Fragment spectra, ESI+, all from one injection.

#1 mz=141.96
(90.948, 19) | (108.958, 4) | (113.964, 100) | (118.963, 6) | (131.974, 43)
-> Likely inorganic or metal-containing ion. Confidence 0.80. RT 1.8 min.

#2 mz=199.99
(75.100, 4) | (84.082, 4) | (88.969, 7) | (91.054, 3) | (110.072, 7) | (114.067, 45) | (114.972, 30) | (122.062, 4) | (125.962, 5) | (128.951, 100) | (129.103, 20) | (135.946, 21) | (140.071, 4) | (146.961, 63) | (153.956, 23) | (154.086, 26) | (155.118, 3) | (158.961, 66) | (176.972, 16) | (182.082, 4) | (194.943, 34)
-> Likely inorganic or metal-containing ion. Confidence 0.80. RT 1.9 min.

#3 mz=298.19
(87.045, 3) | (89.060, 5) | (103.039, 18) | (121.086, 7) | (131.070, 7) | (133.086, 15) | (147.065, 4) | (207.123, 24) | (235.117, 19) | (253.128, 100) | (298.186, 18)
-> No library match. No formula scored well. Fragments with one fitting formula: 133.086 C6H13O3+, 121.086 C5H13O3+, 89.060 C4H9O2+. RT 1.9 min.

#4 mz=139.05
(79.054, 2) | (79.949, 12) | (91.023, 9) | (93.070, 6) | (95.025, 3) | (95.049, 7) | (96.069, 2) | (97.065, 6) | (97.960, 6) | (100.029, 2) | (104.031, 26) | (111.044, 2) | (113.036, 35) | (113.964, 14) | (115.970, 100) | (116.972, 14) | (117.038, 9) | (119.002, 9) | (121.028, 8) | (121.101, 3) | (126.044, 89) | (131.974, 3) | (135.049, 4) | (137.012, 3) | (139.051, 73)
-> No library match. No formula scored well. Fragments with one fitting formula: 95.049 C6H7O+. RT 1.9 min.

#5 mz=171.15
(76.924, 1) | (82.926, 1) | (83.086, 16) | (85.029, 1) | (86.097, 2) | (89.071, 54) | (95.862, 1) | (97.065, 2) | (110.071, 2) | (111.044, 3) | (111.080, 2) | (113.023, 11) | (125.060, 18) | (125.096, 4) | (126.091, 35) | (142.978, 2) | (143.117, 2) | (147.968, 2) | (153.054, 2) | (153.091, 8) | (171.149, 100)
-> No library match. No formula scored well. Fragments with one fitting formula: 126.091 C7H12NO+, 125.096 C8H13O+, 89.071 C3H9N2O+, 83.086 C6H11+. RT 1.9 min.

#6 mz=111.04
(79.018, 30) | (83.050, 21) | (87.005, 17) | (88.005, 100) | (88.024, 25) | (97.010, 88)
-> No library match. No formula scored well. RT 1.9 min.

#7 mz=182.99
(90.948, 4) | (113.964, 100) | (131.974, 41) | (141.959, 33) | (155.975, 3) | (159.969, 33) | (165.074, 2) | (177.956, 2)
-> Likely inorganic or metal-containing ion. Confidence 0.80. RT 1.9 min.

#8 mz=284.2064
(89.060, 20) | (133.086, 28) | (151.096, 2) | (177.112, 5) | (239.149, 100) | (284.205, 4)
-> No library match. No formula scored well. RT 1.9 min.

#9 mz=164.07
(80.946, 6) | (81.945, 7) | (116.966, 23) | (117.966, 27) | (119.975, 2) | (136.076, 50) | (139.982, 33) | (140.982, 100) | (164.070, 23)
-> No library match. No formula scored well. Fragments with one fitting formula: 136.076 C8H10NO+. Commonly read as 136.076 (tyrosine immonium), though other structures fit. RT 1.9 min.

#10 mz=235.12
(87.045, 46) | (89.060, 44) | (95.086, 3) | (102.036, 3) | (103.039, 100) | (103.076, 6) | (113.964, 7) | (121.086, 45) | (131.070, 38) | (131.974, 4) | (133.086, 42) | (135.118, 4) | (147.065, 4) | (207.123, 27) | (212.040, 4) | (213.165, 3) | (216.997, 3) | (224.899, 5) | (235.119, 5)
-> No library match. No formula scored well. Fragments with one fitting formula: 103.076 C5H11O2+, 89.060 C4H9O2+, 87.045 C4H7O2+. Commonly read as 89.060 (polyethylene glycol unit), though other structures fit. RT 1.9 min.

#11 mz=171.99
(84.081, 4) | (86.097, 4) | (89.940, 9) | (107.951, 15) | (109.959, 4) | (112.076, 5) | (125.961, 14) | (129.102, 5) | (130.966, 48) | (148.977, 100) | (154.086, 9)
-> Likely inorganic or metal-containing ion. Confidence 0.80. RT 1.9 min.

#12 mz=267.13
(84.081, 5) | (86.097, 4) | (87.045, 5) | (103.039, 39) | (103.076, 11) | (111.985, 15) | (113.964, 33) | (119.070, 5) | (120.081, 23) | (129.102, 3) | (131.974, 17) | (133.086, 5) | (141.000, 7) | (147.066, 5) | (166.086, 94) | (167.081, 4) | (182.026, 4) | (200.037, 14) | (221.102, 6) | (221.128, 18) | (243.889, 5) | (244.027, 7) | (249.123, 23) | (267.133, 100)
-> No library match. No formula scored well. Fragments with one fitting formula: 103.076 C5H11O2+, 103.039 C4H7O3+. RT 1.9 min.

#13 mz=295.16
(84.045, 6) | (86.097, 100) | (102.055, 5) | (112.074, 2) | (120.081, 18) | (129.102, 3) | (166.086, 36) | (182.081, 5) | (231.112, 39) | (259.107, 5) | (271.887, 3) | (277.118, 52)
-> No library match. No formula scored well. Fragments with one fitting formula: 120.081 C8H10N+, 102.055 C4H8NO2+, 86.097 C5H12N+, 84.045 C4H6NO+. Commonly read as 120.081 (phenylalanine immonium), 86.097 (leucine or isoleucine immonium), though other structures fit. RT 2.0 min.

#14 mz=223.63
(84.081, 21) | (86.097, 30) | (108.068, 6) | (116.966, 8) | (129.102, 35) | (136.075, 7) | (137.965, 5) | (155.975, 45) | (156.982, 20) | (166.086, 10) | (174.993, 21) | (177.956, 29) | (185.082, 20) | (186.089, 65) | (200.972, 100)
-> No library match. No formula scored well. RT 2.0 min.

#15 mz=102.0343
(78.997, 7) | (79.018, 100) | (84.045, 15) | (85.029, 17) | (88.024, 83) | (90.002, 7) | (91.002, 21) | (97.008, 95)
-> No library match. No formula scored well. RT 2.0 min.

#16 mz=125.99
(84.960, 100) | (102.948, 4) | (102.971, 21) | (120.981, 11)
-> Likely inorganic or metal-containing ion. Confidence 0.80. RT 2.0 min.

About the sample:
Source: Homo sapiens
MS platform: Q Exactive
Method: Q Exactive
Material: feces
Title: AMG SeedGrant
